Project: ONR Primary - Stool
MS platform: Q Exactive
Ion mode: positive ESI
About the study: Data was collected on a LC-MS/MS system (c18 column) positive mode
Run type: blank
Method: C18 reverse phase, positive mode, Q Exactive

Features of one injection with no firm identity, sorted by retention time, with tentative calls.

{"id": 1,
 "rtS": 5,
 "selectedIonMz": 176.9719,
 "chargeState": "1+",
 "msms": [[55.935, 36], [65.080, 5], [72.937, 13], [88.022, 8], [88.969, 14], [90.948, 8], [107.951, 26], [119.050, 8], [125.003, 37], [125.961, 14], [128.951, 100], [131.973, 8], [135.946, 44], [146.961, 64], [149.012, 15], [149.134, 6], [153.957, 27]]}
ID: Reads as inorganic or metal-containing ion. Estimated probability 0.80.

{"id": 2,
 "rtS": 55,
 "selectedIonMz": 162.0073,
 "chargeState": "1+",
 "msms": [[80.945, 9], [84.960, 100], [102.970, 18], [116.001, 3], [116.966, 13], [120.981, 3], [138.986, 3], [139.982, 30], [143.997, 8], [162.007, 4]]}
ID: Reads as inorganic or metal-containing ion. Estimated probability 0.80.

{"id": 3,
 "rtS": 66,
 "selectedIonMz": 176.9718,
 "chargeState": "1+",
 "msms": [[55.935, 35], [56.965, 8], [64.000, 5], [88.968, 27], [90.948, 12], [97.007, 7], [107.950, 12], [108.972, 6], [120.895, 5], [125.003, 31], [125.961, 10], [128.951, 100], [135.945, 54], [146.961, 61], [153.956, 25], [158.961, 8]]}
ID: Reads as inorganic or metal-containing ion. Estimated probability 0.80.

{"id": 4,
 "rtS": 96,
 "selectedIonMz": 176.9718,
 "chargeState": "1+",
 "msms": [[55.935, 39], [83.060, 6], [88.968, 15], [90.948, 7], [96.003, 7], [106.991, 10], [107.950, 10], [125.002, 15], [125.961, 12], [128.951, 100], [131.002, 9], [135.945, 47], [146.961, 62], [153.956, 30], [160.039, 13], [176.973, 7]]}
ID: Reads as inorganic or metal-containing ion. Estimated probability 0.80.

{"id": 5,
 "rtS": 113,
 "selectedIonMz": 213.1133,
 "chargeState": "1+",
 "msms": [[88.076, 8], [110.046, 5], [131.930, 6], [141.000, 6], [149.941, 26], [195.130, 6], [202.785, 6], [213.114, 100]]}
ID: Composition C12H13N4+; not identified further. This ion alone may not settle the call.

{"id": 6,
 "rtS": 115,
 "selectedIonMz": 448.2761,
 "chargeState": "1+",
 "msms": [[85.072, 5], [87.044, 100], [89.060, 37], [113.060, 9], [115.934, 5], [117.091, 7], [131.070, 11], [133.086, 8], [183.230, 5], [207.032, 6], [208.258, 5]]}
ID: Ion formula probably C18H42NO11+. Estimated probability 0.66.

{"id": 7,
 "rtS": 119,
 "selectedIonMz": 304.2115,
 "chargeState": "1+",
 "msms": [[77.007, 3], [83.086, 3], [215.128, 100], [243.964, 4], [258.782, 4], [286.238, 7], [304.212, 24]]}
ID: Ranked ion formulas (unconfirmed): C15H30NO5+ 0.49.

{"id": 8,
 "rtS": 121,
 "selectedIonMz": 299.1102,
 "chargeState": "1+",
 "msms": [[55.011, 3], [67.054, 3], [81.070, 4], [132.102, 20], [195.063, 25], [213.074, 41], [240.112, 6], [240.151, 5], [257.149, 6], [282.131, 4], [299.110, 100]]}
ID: Fragment formulas: 213.074 C8H14NaO5+, 195.063 C8H12NaO4+, 81.070 C6H9+. Ion formula probably C12H20NaO7+. Estimated probability 0.74.
Ranked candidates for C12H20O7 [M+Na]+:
  3R-[3R-(3R-Hydroxybutyryloxy)-butyryloxy)buteric acid, CC(O)CC(=O)OC(C)CC(=O)OC(C)CC(=O)O (0.14)
  something else (0.86)

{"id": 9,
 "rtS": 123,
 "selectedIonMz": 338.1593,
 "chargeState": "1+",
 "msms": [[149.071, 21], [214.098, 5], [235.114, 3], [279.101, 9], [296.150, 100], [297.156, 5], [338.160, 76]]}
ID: Ranked ion formulas (unconfirmed): C17H24NO6+ 0.69.

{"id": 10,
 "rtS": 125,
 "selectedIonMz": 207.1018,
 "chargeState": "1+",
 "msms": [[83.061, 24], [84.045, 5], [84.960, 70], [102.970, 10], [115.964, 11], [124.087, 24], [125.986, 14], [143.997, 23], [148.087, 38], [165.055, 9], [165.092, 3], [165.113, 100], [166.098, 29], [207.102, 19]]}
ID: Ion formula probably C12H15O3+. This spectrum alone may not be enough to confirm it. Much of the strong signal is not assigned to this ion.

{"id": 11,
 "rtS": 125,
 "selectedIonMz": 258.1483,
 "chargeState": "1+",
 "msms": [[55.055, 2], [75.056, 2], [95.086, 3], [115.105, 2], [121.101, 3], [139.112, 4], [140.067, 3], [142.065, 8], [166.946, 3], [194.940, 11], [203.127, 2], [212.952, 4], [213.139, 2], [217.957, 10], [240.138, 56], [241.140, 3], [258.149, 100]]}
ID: Ion formula probably C16H20NO2+. Estimated probability 0.79.

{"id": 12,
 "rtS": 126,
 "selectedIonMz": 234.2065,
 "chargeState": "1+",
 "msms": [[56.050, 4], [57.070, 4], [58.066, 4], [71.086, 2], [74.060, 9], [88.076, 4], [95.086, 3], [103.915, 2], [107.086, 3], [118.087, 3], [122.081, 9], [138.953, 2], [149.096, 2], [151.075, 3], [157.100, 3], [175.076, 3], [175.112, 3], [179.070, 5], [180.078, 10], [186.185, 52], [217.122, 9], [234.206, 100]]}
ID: Fragment formulas: 186.185 C11H24NO+, 122.081 C4H12NO3+, 74.060 C3H8NO+, 58.066 C3H8N+, 57.070 C4H9+, 56.050 C3H6N+. Ion C12H28NO3+, likely [M+H]+ of C12H27NO3; structure open. Estimated probability 0.78.
Ranked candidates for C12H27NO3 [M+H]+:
  N,N-bis(2-hydroxyethyl)octan-1-amine oxide, CCCCCCCC[N+]([O-])(CCO)CCO (0.52)
  CCCCC(CC)C[N+]([O-])(CCO)CCO (in silico) (0.03)
  something else (0.45)

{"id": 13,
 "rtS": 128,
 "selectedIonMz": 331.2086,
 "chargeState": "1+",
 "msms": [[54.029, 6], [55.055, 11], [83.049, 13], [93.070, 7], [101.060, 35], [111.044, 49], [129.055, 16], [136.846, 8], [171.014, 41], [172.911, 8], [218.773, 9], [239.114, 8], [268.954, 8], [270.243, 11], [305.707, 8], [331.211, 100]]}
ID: No confident match or formula.

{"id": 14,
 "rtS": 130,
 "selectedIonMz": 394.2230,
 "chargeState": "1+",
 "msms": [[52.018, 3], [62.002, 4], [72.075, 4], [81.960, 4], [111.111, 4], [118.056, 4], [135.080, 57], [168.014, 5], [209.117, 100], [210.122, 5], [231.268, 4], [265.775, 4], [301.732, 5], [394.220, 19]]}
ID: Main product ions: 209.117 C12H17O3+, 135.080 C9H11O+. Likely Bisphenol A bis(2,3-dihydroxypropyl) ether, CC(C)(c1ccc(OCC(O)CO)cc1)c1ccc(OCC(O)CO)cc1 (C21H28O6, [M+NH4]+). Class: Benzene and substituted derivatives. Estimated probability 0.88.
Ranked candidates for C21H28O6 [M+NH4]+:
  Bisphenol A bis(2,3-dihydroxypropyl) ether, CC(C)(c1ccc(OCC(O)CO)cc1)c1ccc(OCC(O)CO)cc1 (0.88)
  something else (0.12)

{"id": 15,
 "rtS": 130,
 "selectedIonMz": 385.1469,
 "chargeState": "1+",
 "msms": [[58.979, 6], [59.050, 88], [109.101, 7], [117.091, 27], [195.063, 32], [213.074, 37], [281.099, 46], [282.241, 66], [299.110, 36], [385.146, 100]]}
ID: Fragment formulas: 299.110 C12H20NaO7+, 281.099 C12H18NaO6+, 213.074 C8H14NaO5+, 59.050 C3H7O+. Ion formula probably C16H26NaO9+. Estimated probability 0.87.
